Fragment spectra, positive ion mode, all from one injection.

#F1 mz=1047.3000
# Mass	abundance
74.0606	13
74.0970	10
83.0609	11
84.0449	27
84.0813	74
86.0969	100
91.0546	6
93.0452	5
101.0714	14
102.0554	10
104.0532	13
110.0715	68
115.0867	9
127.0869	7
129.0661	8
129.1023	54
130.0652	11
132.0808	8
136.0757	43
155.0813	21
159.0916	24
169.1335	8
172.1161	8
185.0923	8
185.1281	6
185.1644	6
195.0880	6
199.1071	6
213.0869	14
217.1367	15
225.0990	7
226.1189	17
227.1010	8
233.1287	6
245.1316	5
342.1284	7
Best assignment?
Fragments with one fitting formula: 110.0715 C5H8N3+, 101.0714 C4H9N2O+, 86.0969 C5H12N+, 84.0813 C5H10N+, 84.0449 C4H6NO+, 83.0609 C4H7N2+, 74.0970 C4H12N+, 74.0606 C3H8NO+. Possible markers: 110.0715 (histidine immonium), 86.0969 (leucine or isoleucine immonium), 84.0813 (lysine or pipecolate immonium). Retention 1.0 min.

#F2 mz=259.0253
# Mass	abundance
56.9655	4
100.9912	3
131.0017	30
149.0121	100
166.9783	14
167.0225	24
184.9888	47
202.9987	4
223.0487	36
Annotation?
Reads as metal adduct ion. Retention 1.1 min.

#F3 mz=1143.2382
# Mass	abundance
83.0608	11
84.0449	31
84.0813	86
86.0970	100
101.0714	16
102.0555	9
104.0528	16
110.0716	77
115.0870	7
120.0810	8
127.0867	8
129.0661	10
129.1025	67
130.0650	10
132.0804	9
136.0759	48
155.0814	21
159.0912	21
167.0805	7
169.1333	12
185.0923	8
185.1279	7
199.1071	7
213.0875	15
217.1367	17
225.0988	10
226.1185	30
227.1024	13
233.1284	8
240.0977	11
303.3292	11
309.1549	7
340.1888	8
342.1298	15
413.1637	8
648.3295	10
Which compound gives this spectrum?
Fragments with one fitting formula: 129.0661 C5H9N2O2+, 110.0716 C5H8N3+, 102.0555 C4H8NO2+, 101.0714 C4H9N2O+, 86.0970 C5H12N+, 84.0813 C5H10N+, 84.0449 C4H6NO+, 83.0608 C4H7N2+. Possible markers: 110.0716 (histidine immonium), 86.0970 (leucine or isoleucine immonium), 84.0813 (lysine or pipecolate immonium). Retention 1.1 min.

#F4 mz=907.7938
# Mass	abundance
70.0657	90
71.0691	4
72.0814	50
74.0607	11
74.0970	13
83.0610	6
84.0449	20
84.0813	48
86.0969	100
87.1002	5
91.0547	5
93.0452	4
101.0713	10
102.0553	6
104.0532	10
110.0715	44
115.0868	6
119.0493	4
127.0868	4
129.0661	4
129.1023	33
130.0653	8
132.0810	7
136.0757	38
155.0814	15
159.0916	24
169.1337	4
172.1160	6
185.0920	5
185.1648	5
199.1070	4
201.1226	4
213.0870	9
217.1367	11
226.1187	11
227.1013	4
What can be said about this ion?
Fragments with one fitting formula: 110.0715 C5H8N3+, 86.0969 C5H12N+, 84.0813 C5H10N+, 84.0449 C4H6NO+, 74.0970 C4H12N+, 74.0607 C3H8NO+, 72.0814 C4H10N+, 70.0657 C4H8N+. Possible markers: 110.0715 (histidine immonium), 86.0969 (leucine or isoleucine immonium), 84.0813 (lysine or pipecolate immonium). Retention 1.1 min.

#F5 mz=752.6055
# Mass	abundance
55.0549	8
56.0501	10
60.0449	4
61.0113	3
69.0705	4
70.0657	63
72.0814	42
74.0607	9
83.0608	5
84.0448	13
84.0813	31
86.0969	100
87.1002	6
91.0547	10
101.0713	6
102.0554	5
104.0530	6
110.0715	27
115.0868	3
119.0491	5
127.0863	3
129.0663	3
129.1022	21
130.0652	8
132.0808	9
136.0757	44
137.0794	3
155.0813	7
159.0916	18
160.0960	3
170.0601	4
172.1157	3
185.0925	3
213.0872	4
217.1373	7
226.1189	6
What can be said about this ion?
Fragments with one fitting formula: 110.0715 C5H8N3+, 91.0547 C7H7+, 86.0969 C5H12N+, 84.0813 C5H10N+, 84.0448 C4H6NO+, 72.0814 C4H10N+, 70.0657 C4H8N+, 56.0501 C3H6N+. Possible markers: 110.0715 (histidine immonium), 86.0969 (leucine or isoleucine immonium), 84.0813 (lysine or pipecolate immonium). Retention 1.1 min.

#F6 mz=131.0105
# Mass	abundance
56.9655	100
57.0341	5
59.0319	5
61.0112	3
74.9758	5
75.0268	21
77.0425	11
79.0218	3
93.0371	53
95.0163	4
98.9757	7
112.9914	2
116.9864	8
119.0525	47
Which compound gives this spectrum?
Best ion formula, uncertain: C3H8KO3+. Another ion of the same compound would help confirm this. Some main peaks are unassigned, so the spectrum may be mixed. Retention 1.2 min.

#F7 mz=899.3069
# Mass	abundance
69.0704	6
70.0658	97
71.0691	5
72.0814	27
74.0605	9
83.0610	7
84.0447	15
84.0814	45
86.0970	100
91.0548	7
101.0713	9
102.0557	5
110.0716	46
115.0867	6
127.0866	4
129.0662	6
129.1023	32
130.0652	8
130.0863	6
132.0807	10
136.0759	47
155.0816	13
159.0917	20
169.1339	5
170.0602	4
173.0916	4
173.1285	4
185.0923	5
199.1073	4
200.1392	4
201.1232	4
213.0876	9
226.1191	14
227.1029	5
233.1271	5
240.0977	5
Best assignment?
Fragments with one fitting formula: 110.0716 C5H8N3+, 101.0713 C4H9N2O+, 86.0970 C5H12N+, 84.0814 C5H10N+, 84.0447 C4H6NO+, 74.0605 C3H8NO+, 72.0814 C4H10N+, 70.0658 C4H8N+. Possible markers: 110.0716 (histidine immonium), 86.0970 (leucine or isoleucine immonium), 84.0814 (lysine or pipecolate immonium). Retention 1.3 min.

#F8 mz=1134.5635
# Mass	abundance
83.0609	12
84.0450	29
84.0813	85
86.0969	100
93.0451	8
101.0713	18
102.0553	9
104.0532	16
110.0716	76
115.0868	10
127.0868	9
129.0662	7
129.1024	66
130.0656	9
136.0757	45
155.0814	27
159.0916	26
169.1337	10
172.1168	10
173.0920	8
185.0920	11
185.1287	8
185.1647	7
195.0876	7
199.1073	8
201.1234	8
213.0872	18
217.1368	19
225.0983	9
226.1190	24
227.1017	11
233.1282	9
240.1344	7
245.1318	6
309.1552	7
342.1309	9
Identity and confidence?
Fragments with one fitting formula: 169.1337 C9H17N2O+, 115.0868 C5H11N2O+, 110.0716 C5H8N3+, 101.0713 C4H9N2O+, 86.0969 C5H12N+, 84.0813 C5H10N+, 84.0450 C4H6NO+, 83.0609 C4H7N2+. Possible markers: 110.0716 (histidine immonium), 86.0969 (leucine or isoleucine immonium), 84.0813 (lysine or pipecolate immonium). Retention 1.3 min.

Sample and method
MS platform: Q Exactive HF
Run type: blank
Dataset: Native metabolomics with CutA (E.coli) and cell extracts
